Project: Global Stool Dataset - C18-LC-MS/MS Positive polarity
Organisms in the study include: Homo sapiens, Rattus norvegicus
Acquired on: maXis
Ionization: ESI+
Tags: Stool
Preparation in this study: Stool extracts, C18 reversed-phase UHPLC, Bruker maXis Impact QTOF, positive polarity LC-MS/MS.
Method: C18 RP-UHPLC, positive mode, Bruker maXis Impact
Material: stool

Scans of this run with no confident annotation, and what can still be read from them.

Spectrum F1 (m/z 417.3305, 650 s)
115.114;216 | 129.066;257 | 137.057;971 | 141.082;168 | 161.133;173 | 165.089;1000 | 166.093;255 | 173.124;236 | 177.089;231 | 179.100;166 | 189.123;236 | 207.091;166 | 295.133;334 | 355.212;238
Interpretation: Low-mass fragments fit 161.133 C12H17+.

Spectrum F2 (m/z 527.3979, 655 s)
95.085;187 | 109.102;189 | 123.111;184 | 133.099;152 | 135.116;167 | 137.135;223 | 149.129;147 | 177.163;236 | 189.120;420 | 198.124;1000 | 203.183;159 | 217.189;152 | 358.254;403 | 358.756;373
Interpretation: Low-mass fragments fit 95.085 C7H11+.

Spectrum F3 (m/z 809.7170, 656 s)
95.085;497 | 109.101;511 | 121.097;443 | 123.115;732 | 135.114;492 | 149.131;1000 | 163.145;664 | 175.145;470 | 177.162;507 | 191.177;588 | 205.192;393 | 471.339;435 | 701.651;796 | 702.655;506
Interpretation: Low-mass fragments fit 95.085 C7H11+.

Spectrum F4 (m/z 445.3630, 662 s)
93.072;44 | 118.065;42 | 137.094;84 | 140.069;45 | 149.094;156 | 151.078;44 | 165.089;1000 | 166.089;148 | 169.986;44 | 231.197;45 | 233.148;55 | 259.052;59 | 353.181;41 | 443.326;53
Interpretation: Best ion formula, uncertain: C29H49O3+. This scan alone may not settle the call. Some main peaks are unassigned, so the spectrum may be mixed.

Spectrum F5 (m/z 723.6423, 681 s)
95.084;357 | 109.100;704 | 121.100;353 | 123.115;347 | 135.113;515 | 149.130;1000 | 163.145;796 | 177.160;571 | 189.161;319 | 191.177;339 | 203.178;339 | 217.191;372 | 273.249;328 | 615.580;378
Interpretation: No annotation.

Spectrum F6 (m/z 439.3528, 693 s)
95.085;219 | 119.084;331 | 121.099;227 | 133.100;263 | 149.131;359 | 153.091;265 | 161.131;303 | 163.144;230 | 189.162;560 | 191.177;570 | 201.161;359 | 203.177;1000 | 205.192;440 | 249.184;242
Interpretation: Best ion formula, uncertain: C30H47O2+. This scan alone may not settle the call. Some main peaks are unassigned, so the spectrum may be mixed.

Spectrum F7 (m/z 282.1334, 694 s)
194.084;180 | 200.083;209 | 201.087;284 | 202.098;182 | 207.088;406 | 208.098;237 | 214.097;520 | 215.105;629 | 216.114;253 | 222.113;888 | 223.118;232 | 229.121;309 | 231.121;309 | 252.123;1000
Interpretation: Precursor loses CH2O to 252.123, C2H4O2 to 222.113. Tentative formulas, best first: C14H20NO5+ (score 0.77, explains 72%). Assuming C14H20NO5+: assigned ions: 252.123 C13H18NO4+, 222.113 C12H16NO3+, 208.098 C11H14NO3+.

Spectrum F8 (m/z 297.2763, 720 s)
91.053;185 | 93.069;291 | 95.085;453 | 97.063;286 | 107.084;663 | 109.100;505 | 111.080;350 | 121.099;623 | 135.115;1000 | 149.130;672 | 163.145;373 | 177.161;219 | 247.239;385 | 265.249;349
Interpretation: Ion formula C19H37O2+; adduct and structure open. This scan alone may not settle the call. Some main peaks are unassigned, so the spectrum may be mixed.

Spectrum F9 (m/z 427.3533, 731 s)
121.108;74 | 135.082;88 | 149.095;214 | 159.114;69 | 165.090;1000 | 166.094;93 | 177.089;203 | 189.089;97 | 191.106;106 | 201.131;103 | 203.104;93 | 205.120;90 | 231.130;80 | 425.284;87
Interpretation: Best ion formula, uncertain: C29H47O2+. This scan alone may not settle the call. Estimated probability 0.89.
Fragment ions: m/z 191.106 C12H15O2+; m/z 165.090 C10H13O2+; m/z 149.095 C10H13O+

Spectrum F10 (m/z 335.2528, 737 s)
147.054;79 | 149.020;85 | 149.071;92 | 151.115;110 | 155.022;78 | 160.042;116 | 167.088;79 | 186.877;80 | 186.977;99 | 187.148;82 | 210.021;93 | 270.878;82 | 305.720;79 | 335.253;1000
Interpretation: Best ion formula, uncertain: C19H36NaO3+. Another ion of the same compound would help confirm this.

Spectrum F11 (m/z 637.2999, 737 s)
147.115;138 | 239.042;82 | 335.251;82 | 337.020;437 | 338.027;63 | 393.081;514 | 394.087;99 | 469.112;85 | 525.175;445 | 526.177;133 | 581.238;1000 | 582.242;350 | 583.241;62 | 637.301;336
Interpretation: Best ion formula, uncertain: C33H51O8P2+.

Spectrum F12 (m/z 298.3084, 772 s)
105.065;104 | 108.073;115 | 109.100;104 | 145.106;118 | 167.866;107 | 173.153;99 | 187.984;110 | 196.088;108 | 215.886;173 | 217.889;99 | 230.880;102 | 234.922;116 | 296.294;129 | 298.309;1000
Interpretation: Best ion formula, uncertain: C19H40NO+. This scan alone may not settle the call.

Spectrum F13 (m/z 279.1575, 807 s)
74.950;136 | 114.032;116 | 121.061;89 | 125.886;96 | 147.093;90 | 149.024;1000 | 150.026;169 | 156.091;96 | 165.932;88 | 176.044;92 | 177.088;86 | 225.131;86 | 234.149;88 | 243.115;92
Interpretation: Ion formula C16H23O4+; adduct and structure open. Likely class: Benzene and substituted derivatives. This scan alone may not settle the call. Estimated probability 0.95.
Ranked candidates for C16H22O4 [M+H]+: 0.24 Dibutyl phthalate, CCCCOC(=O)c1ccccc1C(=O)OCCCC; 0.05 Octyl hydrogen phthalate, CCCCCCCCOC(=O)c1ccccc1C(=O)O; 0.04 Diisobutyl phthalate, CC(C)COC(=O)c1ccccc1C(=O)OCC(C)C; 0.03 1-O-ethyl 2-O-(2-ethylbutyl) benzene-1,2-dicarboxylate, CCOC(=O)c1ccccc1C(=O)OCC(CC)CC (in silico); 0.64 not listed
Fragment ions: m/z 149.024 C8H5O3+

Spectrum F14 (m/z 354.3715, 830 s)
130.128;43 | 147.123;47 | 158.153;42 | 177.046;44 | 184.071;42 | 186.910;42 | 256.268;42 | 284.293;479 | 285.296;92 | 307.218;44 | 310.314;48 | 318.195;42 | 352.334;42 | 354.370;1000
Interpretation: Likely formula C23H47NO ([M+H]+, ion C23H48NO+). Estimated probability 0.75.
Ranked candidates for C23H47NO [M+H]+: 0.09 amylamine-C18:0, CCCCCCCCCCCCCCCCCC(=O)NCCCCC; 0.04 N-heptylhexadecanamide, CCCCCCCCCCCCCCCC(=O)NCCCCCCC; 0.87 not listed
Fragment ions: m/z 354.370 C23H48NO+ precursor; m/z 284.293 C18H38NO+ (C5H10 lost); m/z 158.153 C9H20NO+

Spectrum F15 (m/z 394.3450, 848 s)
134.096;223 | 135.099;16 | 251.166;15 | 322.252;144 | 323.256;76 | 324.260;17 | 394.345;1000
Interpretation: Likely DODPA, CC(C)(C)CC(C)(C)c1ccc(Nc2ccc(C(C)(C)CC(C)(C)C)cc2)cc1 (C28H43N, [M+H]+). Likely class: Benzene and substituted derivatives. Estimated probability 0.71.
Ranked candidates for C28H43N [M+H]+: 0.71 DODPA, CC(C)(C)CC(C)(C)c1ccc(Nc2ccc(C(C)(C)CC(C)(C)C)cc2)cc1; 0.12 CCCCCC(C)(C)c1ccc(Nc2ccc(C(C)(C)CCCCC)cc2)cc1; 0.04 CCC(C)(C)C(C)(C)c1ccc(Nc2ccc(C(C)(C)C(C)(C)CC)cc2)cc1; 0.13 not listed
Fragment ions: m/z 394.345 C28H44N+ precursor; m/z 322.252 C23H32N+ (*C(C)(C)c1ccc(Nc2ccc(C(C)(C)CC(C)(C)C)cc2)cc1); m/z 134.096 C9H12N+

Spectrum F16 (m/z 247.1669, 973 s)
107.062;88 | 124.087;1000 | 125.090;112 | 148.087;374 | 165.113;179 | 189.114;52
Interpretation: Best ion formula, uncertain: C12H19N6+. Estimated probability 0.74.
Fragment ions: m/z 189.114 C10H13N4+ (C2H6N2 lost); m/z 165.113 C8H13N4+ (C4H6N2 lost); m/z 148.087 C8H10N3+ (C4H9N3 lost); m/z 124.087 C6H10N3+

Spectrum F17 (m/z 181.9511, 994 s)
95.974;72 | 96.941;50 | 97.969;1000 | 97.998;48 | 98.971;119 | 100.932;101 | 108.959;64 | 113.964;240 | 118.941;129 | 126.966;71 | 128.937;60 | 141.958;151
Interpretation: Likely inorganic or metal-containing ion. Estimated probability 0.80.

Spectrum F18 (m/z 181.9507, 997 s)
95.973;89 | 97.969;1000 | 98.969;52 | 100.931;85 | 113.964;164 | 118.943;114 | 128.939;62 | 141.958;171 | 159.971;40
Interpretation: Likely inorganic or metal-containing ion. Estimated probability 0.80.

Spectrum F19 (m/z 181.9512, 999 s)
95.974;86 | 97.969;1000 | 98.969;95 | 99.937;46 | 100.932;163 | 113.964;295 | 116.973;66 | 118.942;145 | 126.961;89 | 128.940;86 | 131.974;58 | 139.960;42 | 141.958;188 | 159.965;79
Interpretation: Likely inorganic or metal-containing ion. Estimated probability 0.80.

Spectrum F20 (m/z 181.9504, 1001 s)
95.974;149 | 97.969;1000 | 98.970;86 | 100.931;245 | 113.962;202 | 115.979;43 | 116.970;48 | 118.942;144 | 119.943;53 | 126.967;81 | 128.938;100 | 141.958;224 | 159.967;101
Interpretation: Likely inorganic or metal-containing ion. Estimated probability 0.80.

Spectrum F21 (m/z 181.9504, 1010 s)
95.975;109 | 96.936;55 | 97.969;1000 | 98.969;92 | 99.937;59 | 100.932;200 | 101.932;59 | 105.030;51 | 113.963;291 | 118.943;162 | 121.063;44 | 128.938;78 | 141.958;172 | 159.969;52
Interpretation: Likely inorganic or metal-containing ion. Estimated probability 0.80.

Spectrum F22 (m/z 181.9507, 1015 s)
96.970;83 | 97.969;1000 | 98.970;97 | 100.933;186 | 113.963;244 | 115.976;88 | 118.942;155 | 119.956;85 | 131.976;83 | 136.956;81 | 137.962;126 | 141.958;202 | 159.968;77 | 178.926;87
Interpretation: Likely inorganic or metal-containing ion. Estimated probability 0.80.
